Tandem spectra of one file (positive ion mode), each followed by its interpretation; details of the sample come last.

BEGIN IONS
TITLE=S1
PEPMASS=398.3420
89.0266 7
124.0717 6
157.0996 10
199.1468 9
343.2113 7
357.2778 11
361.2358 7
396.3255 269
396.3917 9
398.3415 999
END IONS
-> The ion is C27H44NO+. A better scan would help confirm this. RT = 4.3 min

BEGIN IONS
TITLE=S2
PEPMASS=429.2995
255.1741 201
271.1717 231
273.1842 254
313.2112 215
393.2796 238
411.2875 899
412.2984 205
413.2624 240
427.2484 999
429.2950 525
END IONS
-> Losses from the precursor: H2O to 411.2875. Formula: undetermined. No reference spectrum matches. RT = 4.3 min

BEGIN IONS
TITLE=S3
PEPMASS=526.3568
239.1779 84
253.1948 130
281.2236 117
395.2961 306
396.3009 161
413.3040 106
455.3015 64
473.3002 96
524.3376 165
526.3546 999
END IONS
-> Best ion formula, uncertain: C29H52NO5S+. A better scan would help confirm this. RT = 4.4 min.
Peak formulas, by exact mass: 526.3546 C29H52NO5S+ precursor | 413.3040 C27H41O3+ (C2H11NO2S lost) | 396.3009 C27H40O2+• | 395.2961 C24H43O2S+ (C5H9NO3 lost) | 253.1948 C19H25+ | 239.1779 C18H23+

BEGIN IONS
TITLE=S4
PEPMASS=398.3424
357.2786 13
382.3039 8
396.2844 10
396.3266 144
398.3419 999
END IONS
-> The ion is C27H44NO+. A better scan would help confirm this. RT = 4.3 min

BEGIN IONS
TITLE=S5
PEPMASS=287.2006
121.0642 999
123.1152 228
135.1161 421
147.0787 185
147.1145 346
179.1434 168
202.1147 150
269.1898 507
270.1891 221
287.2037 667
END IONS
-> Losses from the precursor: H2O to 269.1898. Ranked ion formulas (unconfirmed): C19H27O2+ 0.82. The first would be C19H26O2 as [M+H]+. Under C19H27O2+: assigned ions: 269.1898 C19H25O+, 135.1161 C10H15+, 121.0642 C8H9O+. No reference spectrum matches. RT = 4.3 min

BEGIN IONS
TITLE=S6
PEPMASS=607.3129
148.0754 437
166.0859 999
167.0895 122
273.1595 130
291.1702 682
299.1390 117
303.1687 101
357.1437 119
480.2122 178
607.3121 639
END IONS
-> Best ion formula, uncertain: C33H43N4O7+. Class: Tetrapyrroles and derivatives. RT = 4.2 min.
Peak formulas, by exact mass: 607.3121 C33H43N4O7+ precursor | 480.2122 C26H30N3O6+ (C7H13NO lost) | 357.1437 C19H21N2O5+ | 303.1687 C17H23N2O3+ | 299.1390 C17H19N2O3+ | 291.1702 C16H23N2O3+ | 273.1595 C16H21N2O2+ | 166.0859 C9H12NO2+ | 148.0754 C9H10NO+

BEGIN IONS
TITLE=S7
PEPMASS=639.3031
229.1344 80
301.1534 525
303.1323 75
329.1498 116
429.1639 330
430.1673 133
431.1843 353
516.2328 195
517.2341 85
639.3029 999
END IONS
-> Formula: undetermined. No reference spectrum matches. RT = 4.3 min

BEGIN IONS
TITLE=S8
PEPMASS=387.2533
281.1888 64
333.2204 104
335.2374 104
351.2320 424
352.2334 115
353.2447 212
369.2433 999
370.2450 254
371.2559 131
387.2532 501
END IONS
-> The ion is C24H35O4+. A better scan would help confirm this. RT = 4.3 min

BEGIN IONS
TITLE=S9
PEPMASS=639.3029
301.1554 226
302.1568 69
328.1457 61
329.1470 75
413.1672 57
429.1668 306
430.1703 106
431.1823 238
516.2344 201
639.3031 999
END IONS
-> Ranked ion formulas (unconfirmed): C33H43N4O9+ 0.08. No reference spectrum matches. RT = 4.3 min

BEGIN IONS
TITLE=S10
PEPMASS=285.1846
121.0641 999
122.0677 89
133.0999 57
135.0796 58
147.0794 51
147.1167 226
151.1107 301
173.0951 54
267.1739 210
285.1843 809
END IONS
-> Likely Androsta-1,4-Dien-3,17-Dione, CC12C=CC(=O)C=C1CCC1C2CCC2(C)C(=O)CCC12 or a close isomer (C19H24O2, [M+H]+). Class: Steroids and steroid derivatives. RT = 4.4 min.
Peak formulas, by exact mass: 285.1843 C19H25O2+ precursor | 267.1739 C19H23O+ (H2O lost) | 173.0951 C12H13O+ (C7H12O lost) | 151.1107 C10H15O+ (C9H10O lost) | 147.1167 C11H15+ (C8H10O2 lost) | 147.0794 C10H11O+ (C9H14O lost) | 135.0796 C9H11O+ (C10H14O lost) | 133.0999 C10H13+ (C9H12O2 lost) | 121.0641 C8H9O+ (C11H16O lost)
Chance of each structure for C19H24O2 [M+H]+: 0.38 Androsta-1,4-Dien-3,17-Dione, CC12C=CC(=O)C=C1CCC1C2CCC2(C)C(=O)CCC12 | 0.10 CC12CCC3C(CCC4=CC(=O)C=CC43C)C1CC(=O)C2 | 0.52 something else

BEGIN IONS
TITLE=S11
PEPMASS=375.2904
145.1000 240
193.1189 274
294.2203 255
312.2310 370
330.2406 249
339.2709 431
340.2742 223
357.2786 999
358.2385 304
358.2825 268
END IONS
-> The ion is C24H39O3+. Some main peaks are unassigned, so the spectrum may be mixed. RT = 4.4 min

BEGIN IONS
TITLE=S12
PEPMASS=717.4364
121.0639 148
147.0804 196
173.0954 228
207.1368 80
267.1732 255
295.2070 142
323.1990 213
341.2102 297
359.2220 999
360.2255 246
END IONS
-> Best ion formula, uncertain: C44H61O8+. RT = 4.2 min.
Peak formulas, by exact mass: 359.2220 C22H31O4+ | 341.2102 C22H29O3+ | 323.1990 C22H27O2+ | 267.1732 C19H23O+ | 207.1368 C13H19O2+ | 173.0954 C12H13O+ | 147.0804 C10H11O+ | 121.0639 C8H9O+

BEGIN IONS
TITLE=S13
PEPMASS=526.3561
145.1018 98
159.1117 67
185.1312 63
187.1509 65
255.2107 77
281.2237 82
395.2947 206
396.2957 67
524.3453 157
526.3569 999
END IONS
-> Best ion formula, uncertain: C29H52NO5S+. Class: Steroids and steroid derivatives. RT = 4.4 min.
Peak formulas, by exact mass: 526.3569 C29H52NO5S+ precursor | 281.2237 C21H29+ | 255.2107 C19H27+ | 187.1509 C11H23S+ | 185.1312 C14H17+

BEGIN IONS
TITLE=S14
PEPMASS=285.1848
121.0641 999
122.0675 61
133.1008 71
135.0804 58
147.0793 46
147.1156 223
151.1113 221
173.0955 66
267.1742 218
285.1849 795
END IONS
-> Likely Androsta-1,4-Dien-3,17-Dione, CC12C=CC(=O)C=C1CCC1C2CCC2(C)C(=O)CCC12 (C19H24O2, [M+H]+). Class: Steroids and steroid derivatives. RT = 4.4 min.
Peak formulas, by exact mass: 285.1849 C19H25O2+ precursor | 267.1742 C19H23O+ (H2O lost) | 173.0955 C12H13O+ (C7H12O lost) | 151.1113 C10H15O+ (C9H10O lost) | 147.1156 C11H15+ (C8H10O2 lost) | 147.0793 C10H11O+ (C9H14O lost) | 135.0804 C9H11O+ (C10H14O lost) | 133.1008 C10H13+ (C9H12O2 lost) | 121.0641 C8H9O+ (C11H16O lost)
Chance of each structure for C19H24O2 [M+H]+: 0.76 Androsta-1,4-Dien-3,17-Dione, CC12C=CC(=O)C=C1CCC1C2CCC2(C)C(=O)CCC12 | 0.10 CC12CCC3C(CCC4=CC(=O)C=CC43C)C1CC(=O)C2 | 0.14 something else

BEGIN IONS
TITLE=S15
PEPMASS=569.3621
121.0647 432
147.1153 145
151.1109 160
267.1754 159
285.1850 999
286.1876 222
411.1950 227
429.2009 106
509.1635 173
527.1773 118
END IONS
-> Best ion formula, uncertain: C38H49O4+. Another ion of the same compound would help confirm this. RT = 4.4 min.
Peak formulas, by exact mass: 411.1950 C28H27O3+ (C10H22O lost) | 285.1850 C19H25O2+ | 151.1109 C10H15O+ | 147.1153 C11H15+ | 121.0647 C8H9O+

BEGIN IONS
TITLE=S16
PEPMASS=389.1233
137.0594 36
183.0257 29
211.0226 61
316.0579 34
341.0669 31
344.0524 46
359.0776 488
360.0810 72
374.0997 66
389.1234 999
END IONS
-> The ion is C20H21O8+. A better scan would help confirm this. RT = 4.2 min

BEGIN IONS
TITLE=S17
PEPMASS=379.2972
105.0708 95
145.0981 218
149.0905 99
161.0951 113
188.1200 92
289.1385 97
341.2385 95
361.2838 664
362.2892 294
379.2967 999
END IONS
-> Fragments with one fitting formula: 149.0905 C5H13N2O3+. Formula: undetermined. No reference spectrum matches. RT = 4.5 min

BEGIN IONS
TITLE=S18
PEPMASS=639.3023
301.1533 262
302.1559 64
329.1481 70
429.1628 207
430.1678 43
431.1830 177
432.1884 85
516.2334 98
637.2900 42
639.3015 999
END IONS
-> Formula: undetermined. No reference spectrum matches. RT = 4.3 min

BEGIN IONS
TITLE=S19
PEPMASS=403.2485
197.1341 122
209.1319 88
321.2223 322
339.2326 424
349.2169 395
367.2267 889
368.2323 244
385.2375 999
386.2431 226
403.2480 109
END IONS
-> Likely Dehydrocholic acid, CC(CCC(=O)O)C1CCC2C3C(=O)CC4CC(=O)CCC4(C)C3CC(=O)C12C or a close isomer (C24H34O5, [M+H]+). Class: Steroids and steroid derivatives. A better scan would help confirm this. RT = 4.2 min.
Peak formulas, by exact mass: 403.2480 C24H35O5+ precursor | 385.2375 C24H33O4+ (H2O lost) | 367.2267 C24H31O3+ (2 H2O lost) | 209.1319 C16H17+ (C8H18O5 lost)
Chance of each structure for C24H34O5 [M+H]+: 0.40 Dehydrocholic acid, CC(CCC(=O)O)C1CCC2C3C(=O)CC4CC(=O)CCC4(C)C3CC(=O)C12C | 0.17 CC(CCC(=O)O)C1CCC2C3CC(=O)C4CC(=O)CCC4(C)C3CC(=O)C12C | 0.05 3,12,15-Trioxo-5beta-cholan-24-oic Acid, CC(CCC(=O)O)C1CC(=O)C2C3CCC4CC(=O)CCC4(C)C3CC(=O)C12C | 0.04 1,3,7-Trioxo-5beta-cholan-24-oic Acid, CC(CCC(=O)O)C1CCC2C3C(=O)CC4CC(=O)CC(=O)C4(C)C3CCC12C | 0.34 something else

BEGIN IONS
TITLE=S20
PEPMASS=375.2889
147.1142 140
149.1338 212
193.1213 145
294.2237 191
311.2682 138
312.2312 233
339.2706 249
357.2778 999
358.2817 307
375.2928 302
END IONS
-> The ion is C24H39O3+. RT = 4.4 min

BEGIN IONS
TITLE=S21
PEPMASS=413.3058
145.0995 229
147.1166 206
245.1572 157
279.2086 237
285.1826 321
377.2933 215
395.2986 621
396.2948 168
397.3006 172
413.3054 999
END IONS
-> Best ion formula, uncertain: C27H41O3+. RT = 4.5 min

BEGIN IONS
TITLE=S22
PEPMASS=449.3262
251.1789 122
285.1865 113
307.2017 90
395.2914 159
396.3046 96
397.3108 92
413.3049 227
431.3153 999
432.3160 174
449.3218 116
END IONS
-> Best ion formula, uncertain: C27H45O5+. RT = 4.4 min.
Peak formulas, by exact mass: 449.3218 C27H45O5+ precursor | 431.3153 C27H43O4+ (H2O lost) | 413.3049 C27H41O3+ (2 H2O lost) | 395.2914 C27H39O2+ (3 H2O lost)
Chance of each structure for C27H44O5 [M+H]+: 0.08 CC1CCC2(OC1)OC1CC3C4CCC5CC(O)CCC5(C)C4C(O)C(O)C3(C)C1C2C | 0.08 22-Deoxyecdysone, CC(CCCC(C)(C)O)C1CCC2(O)C3=CC(=O)C4CC(O)C(O)CC4(C)C3CCC12C | 0.04 Convallagenin A, CC1CCC2(OC1)OC1CC3C4CCC5(O)CC(O)CC(O)C5(C)C4CCC3(C)C1C2C | 0.80 something else

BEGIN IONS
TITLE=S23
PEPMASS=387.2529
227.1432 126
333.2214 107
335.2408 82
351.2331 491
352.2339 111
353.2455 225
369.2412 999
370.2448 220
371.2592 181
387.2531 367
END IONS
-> The ion is C24H35O4+. A better scan would help confirm this. RT = 4.3 min.
Peak formulas, by exact mass: 387.2531 C24H35O4+ precursor | 369.2412 C24H33O3+ (H2O lost) | 333.2214 C24H29O+ (3 H2O lost) | 227.1432 C16H19O+ (C8H16O3 lost)

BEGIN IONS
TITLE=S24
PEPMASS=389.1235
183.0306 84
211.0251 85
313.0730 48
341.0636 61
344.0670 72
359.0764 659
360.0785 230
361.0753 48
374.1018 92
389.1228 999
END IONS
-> C20H21O8+; most likely C20H20O8 as [M+H]+. No structure assigned. Class: Flavonoids. RT = 4.3 min.
Peak formulas, by exact mass: 389.1228 C20H21O8+ precursor | 359.0764 C18H15O8+ (C2H6 lost) | 341.0636 C18H13O7+ (C2H8O lost)

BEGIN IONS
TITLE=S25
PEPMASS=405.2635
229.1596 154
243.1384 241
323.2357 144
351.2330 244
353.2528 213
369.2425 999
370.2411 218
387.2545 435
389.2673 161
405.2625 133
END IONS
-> The ion is C24H37O5+. A better scan would help confirm this. RT = 4.4 min

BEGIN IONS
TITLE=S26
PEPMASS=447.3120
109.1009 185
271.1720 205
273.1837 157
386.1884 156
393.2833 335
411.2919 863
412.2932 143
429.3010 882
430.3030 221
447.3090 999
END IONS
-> Losses from the precursor: H2O to 429.3010. Fragments with one fitting formula: 109.1009 C8H13+. Formula: undetermined. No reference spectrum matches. RT = 4.3 min

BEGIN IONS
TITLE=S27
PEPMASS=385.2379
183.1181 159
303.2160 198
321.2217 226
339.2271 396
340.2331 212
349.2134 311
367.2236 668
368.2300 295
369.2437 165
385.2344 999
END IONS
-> The ion is C24H33O4+. RT = 4.2 min

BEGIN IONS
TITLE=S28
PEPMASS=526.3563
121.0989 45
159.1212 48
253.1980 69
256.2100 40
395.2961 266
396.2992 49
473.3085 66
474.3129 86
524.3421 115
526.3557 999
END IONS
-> Best ion formula, uncertain: C29H52NO5S+. Class: Steroids and steroid derivatives. RT = 4.4 min.
Peak formulas, by exact mass: 526.3557 C29H52NO5S+ precursor | 474.3129 C29H46O3S+• | 473.3085 C29H45O3S+ (2 H2O + NH3 lost) | 395.2961 C24H43O2S+ (C5H9NO3 lost) | 253.1980 C16H29S+

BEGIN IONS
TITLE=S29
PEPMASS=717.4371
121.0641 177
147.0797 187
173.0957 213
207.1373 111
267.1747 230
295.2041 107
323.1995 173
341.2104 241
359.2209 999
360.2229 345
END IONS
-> Best ion formula, uncertain: C44H61O8+. RT = 4.2 min.
Peak formulas, by exact mass: 359.2209 C22H31O4+ | 341.2104 C22H29O3+ | 323.1995 C22H27O2+ | 295.2041 C21H27O+ | 267.1747 C19H23O+ | 207.1373 C13H19O2+ | 173.0957 C12H13O+ | 147.0797 C10H11O+ | 121.0641 C8H9O+

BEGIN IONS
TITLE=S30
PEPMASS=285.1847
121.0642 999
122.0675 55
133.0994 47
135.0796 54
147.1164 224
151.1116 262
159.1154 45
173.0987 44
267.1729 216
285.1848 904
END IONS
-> Likely Androsta-1,4-Dien-3,17-Dione, CC12C=CC(=O)C=C1CCC1C2CCC2(C)C(=O)CCC12 or a close isomer (C19H24O2, [M+H]+). Class: Steroids and steroid derivatives. RT = 4.4 min.
Peak formulas, by exact mass: 285.1848 C19H25O2+ precursor | 267.1729 C19H23O+ (H2O lost) | 159.1154 C12H15+ (C7H10O2 lost) | 151.1116 C10H15O+ (C9H10O lost) | 147.1164 C11H15+ (C8H10O2 lost) | 135.0796 C9H11O+ (C10H14O lost) | 121.0642 C8H9O+ (C11H16O lost)
Chance of each structure for C19H24O2 [M+H]+: 0.38 Androsta-1,4-Dien-3,17-Dione, CC12C=CC(=O)C=C1CCC1C2CCC2(C)C(=O)CCC12 | 0.10 CC12CCC3C(CCC4=CC(=O)C=CC43C)C1CC(=O)C2 | 0.52 something else

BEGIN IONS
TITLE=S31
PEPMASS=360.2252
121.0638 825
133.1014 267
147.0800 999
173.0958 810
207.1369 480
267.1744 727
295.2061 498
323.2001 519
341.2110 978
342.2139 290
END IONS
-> Fragments with one fitting formula: 133.1014 C10H13+. Formula: undetermined. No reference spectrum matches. RT = 4.2 min

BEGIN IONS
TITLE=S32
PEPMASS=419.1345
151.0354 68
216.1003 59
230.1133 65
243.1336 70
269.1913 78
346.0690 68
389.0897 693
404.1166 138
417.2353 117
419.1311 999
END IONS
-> The ion is C21H23O9+. A better scan would help confirm this. RT = 4.4 min

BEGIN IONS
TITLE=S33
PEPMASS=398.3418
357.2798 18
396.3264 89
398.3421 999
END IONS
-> The ion is C27H44NO+. A better scan would help confirm this. RT = 4.3 min

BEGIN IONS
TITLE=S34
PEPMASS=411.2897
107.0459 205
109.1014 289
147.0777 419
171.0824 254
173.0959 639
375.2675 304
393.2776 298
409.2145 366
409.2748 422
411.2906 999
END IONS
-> Losses from the precursor: H2O to 393.2776, 2 H2O to 375.2675. Fragments with one fitting formula: 109.1014 C8H13+. Formula: undetermined. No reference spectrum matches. RT = 4.2 min

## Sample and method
Organism or sample type: Homo sapiens
Acquired on: maXis impact HD
Run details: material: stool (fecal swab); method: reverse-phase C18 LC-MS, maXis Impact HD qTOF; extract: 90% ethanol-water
Study: American Gut Phase 1 - Metabolomics
